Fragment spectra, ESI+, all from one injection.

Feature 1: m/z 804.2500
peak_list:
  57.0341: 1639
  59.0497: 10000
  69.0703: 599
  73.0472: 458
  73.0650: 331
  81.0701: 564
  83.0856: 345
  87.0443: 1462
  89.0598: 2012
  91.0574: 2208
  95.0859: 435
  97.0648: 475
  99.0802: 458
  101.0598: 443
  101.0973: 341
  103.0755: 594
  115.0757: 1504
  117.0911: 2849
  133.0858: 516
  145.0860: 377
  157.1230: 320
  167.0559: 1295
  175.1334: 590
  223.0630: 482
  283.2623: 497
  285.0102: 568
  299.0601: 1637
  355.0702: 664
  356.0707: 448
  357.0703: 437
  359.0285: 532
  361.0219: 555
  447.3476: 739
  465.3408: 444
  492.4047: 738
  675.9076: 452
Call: Fragments with one fitting formula: 115.0757 C6H11O2+, 89.0598 C4H9O2+, 87.0443 C4H7O2+, 81.0701 C6H9+, 69.0703 C5H9+, 59.0497 C3H7O+, 57.0341 C3H5O+. No formula scored well. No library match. RT 6.4 min.

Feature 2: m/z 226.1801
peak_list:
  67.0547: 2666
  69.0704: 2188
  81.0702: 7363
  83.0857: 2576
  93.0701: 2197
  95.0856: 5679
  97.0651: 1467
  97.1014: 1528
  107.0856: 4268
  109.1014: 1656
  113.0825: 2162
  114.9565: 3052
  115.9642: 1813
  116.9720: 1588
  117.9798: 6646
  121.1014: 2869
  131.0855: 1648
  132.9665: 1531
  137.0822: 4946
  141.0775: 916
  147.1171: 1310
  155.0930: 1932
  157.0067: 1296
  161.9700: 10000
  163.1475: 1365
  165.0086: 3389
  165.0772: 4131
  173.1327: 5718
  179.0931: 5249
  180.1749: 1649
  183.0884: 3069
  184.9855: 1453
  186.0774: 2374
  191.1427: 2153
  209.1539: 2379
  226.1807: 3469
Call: Likely formula C13H23NO2 ([M+H]+, ion C13H24NO2+). RT 6.2 min.

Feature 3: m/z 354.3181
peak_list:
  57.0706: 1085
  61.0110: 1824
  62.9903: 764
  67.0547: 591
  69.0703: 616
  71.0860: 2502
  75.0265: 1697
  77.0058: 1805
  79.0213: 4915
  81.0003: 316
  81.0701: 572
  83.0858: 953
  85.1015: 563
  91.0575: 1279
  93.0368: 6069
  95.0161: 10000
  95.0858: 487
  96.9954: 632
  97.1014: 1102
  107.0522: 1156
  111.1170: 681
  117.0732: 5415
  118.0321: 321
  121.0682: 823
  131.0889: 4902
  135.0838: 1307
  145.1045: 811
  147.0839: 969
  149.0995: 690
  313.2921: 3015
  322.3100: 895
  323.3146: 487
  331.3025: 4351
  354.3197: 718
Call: Fragments with one fitting formula: 111.1170 C8H15+, 97.1014 C7H13+, 85.1015 C6H13+, 83.0858 C6H11+, 81.0701 C6H9+, 71.0860 C5H11+, 69.0703 C5H9+, 67.0547 C5H7+, 57.0706 C4H9+. No formula scored well. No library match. RT 6.2 min.

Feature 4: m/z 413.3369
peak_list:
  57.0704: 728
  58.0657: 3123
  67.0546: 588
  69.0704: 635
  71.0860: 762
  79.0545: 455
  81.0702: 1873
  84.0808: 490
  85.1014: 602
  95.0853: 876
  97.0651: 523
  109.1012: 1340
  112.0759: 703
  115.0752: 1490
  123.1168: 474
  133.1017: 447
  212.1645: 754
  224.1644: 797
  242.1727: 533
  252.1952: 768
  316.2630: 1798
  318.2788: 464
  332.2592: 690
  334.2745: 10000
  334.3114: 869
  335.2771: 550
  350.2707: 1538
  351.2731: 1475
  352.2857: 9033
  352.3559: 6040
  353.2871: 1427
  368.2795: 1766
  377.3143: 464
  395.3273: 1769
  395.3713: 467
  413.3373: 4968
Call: Neutral losses: H2O to 395.3273, C2H7N to 368.2795. Fragments with one fitting formula: 109.1012 C8H13+, 97.0651 C6H9O+, 95.0853 C7H11+, 85.1014 C6H13+, 81.0702 C6H9+, 71.0860 C5H11+, 69.0704 C5H9+, 67.0546 C5H7+, 58.0657 C3H8N+, 57.0704 C4H9+. No formula scored well. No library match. RT 6.3 min.

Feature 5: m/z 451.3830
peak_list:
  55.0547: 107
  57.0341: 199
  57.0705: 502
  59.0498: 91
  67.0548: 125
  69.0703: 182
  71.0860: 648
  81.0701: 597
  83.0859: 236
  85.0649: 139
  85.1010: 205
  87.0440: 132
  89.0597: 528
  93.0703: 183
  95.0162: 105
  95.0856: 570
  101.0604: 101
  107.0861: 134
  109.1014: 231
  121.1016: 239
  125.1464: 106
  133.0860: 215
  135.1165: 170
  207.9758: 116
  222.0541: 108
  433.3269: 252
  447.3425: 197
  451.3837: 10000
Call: Fragments with one fitting formula: 135.1165 C10H15+, 121.1016 C9H13+, 109.1014 C8H13+, 107.0861 C8H11+, 101.0604 C5H9O2+, 95.0856 C7H11+, 93.0703 C7H9+, 89.0597 C4H9O2+, 87.0440 C4H7O2+, 85.1010 C6H13+, 83.0859 C6H11+, 81.0701 C6H9+, 71.0860 C5H11+, 69.0703 C5H9+, 67.0548 C5H7+, 59.0498 C3H7O+, 57.0705 C4H9+, 57.0341 C3H5O+, 55.0547 C4H7+. No formula scored well. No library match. RT 6.1 min.

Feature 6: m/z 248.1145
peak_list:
  95.0605: 550  # C5H7N2+
  120.0556: 612  # C6H6N3+
  124.0868: 509  # C6H10N3+
  137.0823: 5171  # C6H9N4+
  161.0824: 10000  # C8H9N4+
  165.0772: 722  # C7H9N4O+
  179.0930: 7236  # C8H11N4O+
  202.1086: 718  # C10H12N5+
  205.1198: 449
  207.0871: 1047  # C9H11N4O2+
  220.1197: 2822  # C10H14N5O+
  225.0435: 706
Call: Tentative composition C11H14N5O2+. RT 6.3 min.

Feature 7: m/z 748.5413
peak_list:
  57.0341: 2244  # C3H5O+
  59.0497: 10000  # C3H7O+
  69.0704: 467  # C5H9+
  71.0858: 341
  73.0289: 1018  # C3H5O2+
  75.0443: 1051  # C3H7O2+
  81.0703: 367
  85.0762: 2178
  87.0444: 1011  # C4H7O2+
  87.0920: 1538
  89.0598: 1782  # C4H9O2+
  95.0855: 419  # C7H11+
  97.0651: 320
  99.0805: 419  # C6H11O+
  101.0599: 724  # C5H9O2+
  115.0755: 1877  # C6H11O2+
  117.0910: 1901  # C6H13O2+
  133.0859: 1727  # C6H13O3+
  173.1174: 837  # C9H17O3+
  175.1333: 410  # C9H19O3+
  177.1126: 309
  184.0737: 463
  191.1281: 910  # C9H19O4+
  283.2625: 1984  # C18H35O2+
  311.2933: 346
  447.3441: 367
Call: Likely formula C36H74O14 ([M+NH4]+, ion C36H78NO14+). RT 6.4 min.

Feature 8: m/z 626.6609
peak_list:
  55.0548: 177
  57.0341: 605
  57.0704: 764  # C4H9+
  58.0657: 3909  # C3H8N+
  59.0497: 535
  59.0610: 205
  69.0703: 420  # C5H9+
  71.0859: 496  # C5H11+
  74.0969: 180
  81.0702: 512  # C6H9+
  83.0858: 191
  85.0763: 522
  85.1013: 176
  87.0442: 225
  89.0599: 571
  91.0543: 4333  # C7H7+
  93.0700: 415  # C7H9+
  95.0855: 905  # C7H11+
  97.1016: 239  # C7H13+
  99.0804: 174
  109.1012: 562  # C8H13+
  119.0856: 255  # C9H11+
  125.0961: 202
  133.1017: 567  # C10H13+
  151.1120: 608
  157.1226: 409
  179.1074: 464
  240.2686: 225  # C16H34N+
  261.1860: 228
  283.2631: 645
  296.3306: 5049  # C20H42N+
  297.3347: 576
  334.3112: 246
  534.5982: 4062  # C37H76N+
  535.6012: 715
  626.6608: 10000  # C44H84N+ (precursor)
Call: [M]+ of C44H84N; a weak lead is benzyl-methyl-dioctadecylazanium, CCCCCCCCCCCCCCCCCC[N+](C)(CCCCCCCCCCCCCCCCCC)Cc1ccccc1 or something close to it. Likely class: Benzene and substituted derivatives. RT 6.1 min.
Structure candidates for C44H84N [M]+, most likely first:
- 0.62 benzyl-methyl-dioctadecylazanium, CCCCCCCCCCCCCCCCCC[N+](C)(CCCCCCCCCCCCCCCCCC)Cc1ccccc1
- 0.38 not listed

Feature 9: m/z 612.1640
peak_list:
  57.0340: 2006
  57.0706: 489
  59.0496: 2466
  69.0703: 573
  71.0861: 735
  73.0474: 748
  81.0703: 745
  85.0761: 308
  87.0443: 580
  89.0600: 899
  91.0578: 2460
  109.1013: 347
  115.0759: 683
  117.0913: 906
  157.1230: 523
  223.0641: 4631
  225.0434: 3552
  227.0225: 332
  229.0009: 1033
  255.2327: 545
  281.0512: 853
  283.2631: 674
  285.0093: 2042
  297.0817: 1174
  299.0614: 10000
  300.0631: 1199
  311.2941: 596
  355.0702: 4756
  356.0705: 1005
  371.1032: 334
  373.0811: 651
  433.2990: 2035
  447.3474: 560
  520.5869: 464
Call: Reads as siloxane background ion. RT 6.3 min.

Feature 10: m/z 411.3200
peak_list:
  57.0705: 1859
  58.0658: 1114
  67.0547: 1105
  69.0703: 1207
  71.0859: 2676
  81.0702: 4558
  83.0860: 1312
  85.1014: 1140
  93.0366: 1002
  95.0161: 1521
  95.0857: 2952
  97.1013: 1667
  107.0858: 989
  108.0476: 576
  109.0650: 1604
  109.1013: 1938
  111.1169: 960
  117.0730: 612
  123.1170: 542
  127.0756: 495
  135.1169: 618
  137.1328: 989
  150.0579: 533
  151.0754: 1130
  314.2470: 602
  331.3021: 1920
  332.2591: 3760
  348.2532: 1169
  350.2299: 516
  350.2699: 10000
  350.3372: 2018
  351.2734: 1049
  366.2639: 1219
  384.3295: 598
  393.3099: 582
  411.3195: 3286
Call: Neutral losses: C2H7N to 366.2639. Candidate ion formulas, none certain: C23H43N2O4+ (86% of fragment height). The first would be C23H42N2O4 as [M+H]+. Under C23H43N2O4+: peaks explained: 393.3099 C23H41N2O3+, 366.2639 C21H36NO4+, 350.2699 C21H36NO3+, 348.2532 C21H34NO3+, 332.2591 C21H34NO2+, 314.2470 C21H32NO+, 151.0754 C9H11O2+, 137.1328 C10H17+, 135.1169 C10H15+, 127.0756 C7H11O2+, 123.1170 C9H15+, 111.1169 C8H15+, 109.1013 C8H13+, 109.0650 C7H9O+, 107.0858 C8H11+, 97.1013 C7H13+, 95.0857 C7H11+, 85.1014 C6H13+, 83.0860 C6H11+, 81.0702 C6H9+, 71.0859 C5H11+, 69.0703 C5H9+, 67.0547 C5H7+, 58.0658 C3H8N+, 57.0705 C4H9+. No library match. RT 6.1 min.

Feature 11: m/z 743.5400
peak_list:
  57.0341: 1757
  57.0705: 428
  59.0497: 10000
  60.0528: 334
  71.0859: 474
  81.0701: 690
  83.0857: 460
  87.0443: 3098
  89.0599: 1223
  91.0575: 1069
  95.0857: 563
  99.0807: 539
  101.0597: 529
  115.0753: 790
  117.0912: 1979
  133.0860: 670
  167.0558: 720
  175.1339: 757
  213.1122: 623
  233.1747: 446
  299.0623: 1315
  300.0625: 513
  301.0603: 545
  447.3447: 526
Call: Fragments with one fitting formula: 95.0857 C7H11+, 89.0599 C4H9O2+, 87.0443 C4H7O2+, 81.0701 C6H9+, 59.0497 C3H7O+, 57.0341 C3H5O+. No formula scored well. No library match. RT 6.4 min.

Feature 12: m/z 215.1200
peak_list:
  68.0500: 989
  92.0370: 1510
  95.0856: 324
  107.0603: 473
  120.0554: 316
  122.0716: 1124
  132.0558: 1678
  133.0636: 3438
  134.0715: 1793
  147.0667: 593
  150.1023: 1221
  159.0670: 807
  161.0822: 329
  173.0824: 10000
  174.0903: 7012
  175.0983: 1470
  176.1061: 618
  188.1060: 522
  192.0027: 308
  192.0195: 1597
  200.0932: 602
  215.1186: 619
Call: Fragments with one fitting formula: 68.0500 C4H6N+. No formula scored well. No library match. RT 6.3 min.

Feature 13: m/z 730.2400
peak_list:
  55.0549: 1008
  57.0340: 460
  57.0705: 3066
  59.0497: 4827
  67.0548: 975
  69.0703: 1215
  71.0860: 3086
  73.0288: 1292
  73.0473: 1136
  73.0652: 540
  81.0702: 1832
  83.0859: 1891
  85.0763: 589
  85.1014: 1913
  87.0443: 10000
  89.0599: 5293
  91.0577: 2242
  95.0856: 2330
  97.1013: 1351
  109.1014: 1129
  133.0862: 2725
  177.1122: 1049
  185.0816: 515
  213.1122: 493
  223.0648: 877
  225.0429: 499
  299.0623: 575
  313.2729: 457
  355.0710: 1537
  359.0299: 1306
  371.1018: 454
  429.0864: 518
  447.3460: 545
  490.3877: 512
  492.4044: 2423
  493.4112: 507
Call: Candidate ion formulas, none certain: C28H44NO21+ (86% of fragment height); C26H45NNaO21+ (86% of fragment height). Under C28H44NO21+: assigned ions: 429.0864 C14H21O15+, 359.0299 C6H15O17+, 355.0710 C8H19O15+, 313.2729 C19H37O3+, 299.0623 C9H15O11+, 213.1122 C11H17O4+, 185.0816 C9H13O4+, 177.1122 C8H17O4+, 133.0862 C6H13O3+, 109.1014 C8H13+, 97.1013 C7H13+, 95.0856 C7H11+, 89.0599 C4H9O2+, 87.0443 C4H7O2+, 85.1014 C6H13+, 83.0859 C6H11+, 81.0702 C6H9+, 73.0652 C4H9O+, 73.0288 C3H5O2+, 71.0860 C5H11+, 69.0703 C5H9+, 67.0548 C5H7+, 59.0497 C3H7O+, 57.0705 C4H9+, 57.0340 C3H5O+, 55.0549 C4H7+. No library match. RT 6.2 min.

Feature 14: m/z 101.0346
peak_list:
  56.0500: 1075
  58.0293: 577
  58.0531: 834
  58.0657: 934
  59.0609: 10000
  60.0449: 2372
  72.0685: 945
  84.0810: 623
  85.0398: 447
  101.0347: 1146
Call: Likely formula C3H4N2O2 ([M+H]+, ion C3H5N2O2+). Much of the strong signal is not assigned to this ion. RT 6.4 min.

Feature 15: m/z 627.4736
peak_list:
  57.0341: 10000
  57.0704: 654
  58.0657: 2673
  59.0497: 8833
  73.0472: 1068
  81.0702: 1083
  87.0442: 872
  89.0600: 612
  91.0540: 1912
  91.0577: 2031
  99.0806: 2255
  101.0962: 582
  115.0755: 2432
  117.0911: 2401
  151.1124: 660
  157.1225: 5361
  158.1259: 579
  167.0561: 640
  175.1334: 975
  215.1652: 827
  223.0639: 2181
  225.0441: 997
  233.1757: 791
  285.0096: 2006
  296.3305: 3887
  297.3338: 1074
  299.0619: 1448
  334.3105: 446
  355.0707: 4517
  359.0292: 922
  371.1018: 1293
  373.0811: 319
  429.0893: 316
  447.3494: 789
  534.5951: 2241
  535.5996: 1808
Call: Fragments with one fitting formula: 151.1124 C10H15O+, 91.0540 C7H7+, 89.0600 C4H9O2+, 87.0442 C4H7O2+, 81.0702 C6H9+, 59.0497 C3H7O+, 58.0657 C3H8N+, 57.0704 C4H9+, 57.0341 C3H5O+. No formula scored well. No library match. RT 6.2 min.

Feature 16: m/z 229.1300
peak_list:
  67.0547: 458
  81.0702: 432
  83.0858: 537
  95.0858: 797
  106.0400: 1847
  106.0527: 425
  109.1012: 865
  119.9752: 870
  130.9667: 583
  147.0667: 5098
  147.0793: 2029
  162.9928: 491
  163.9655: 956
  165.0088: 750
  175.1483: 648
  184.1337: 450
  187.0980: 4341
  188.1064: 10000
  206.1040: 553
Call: Fragments with one fitting formula: 109.1012 C8H13+, 95.0858 C7H11+, 83.0858 C6H11+. No formula scored well. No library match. RT 6.5 min.

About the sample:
Organism or sample type: Homo sapiens
Mass spectrometer: Q Exactive
Preparation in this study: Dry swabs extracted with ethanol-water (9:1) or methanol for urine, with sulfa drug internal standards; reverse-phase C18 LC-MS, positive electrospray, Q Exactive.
Sample metadata: method: C18 positive ESI, Q Exactive; run type: standard; material: standard mix of compounds
Study: Amerindians UrbanizationGradient
Repository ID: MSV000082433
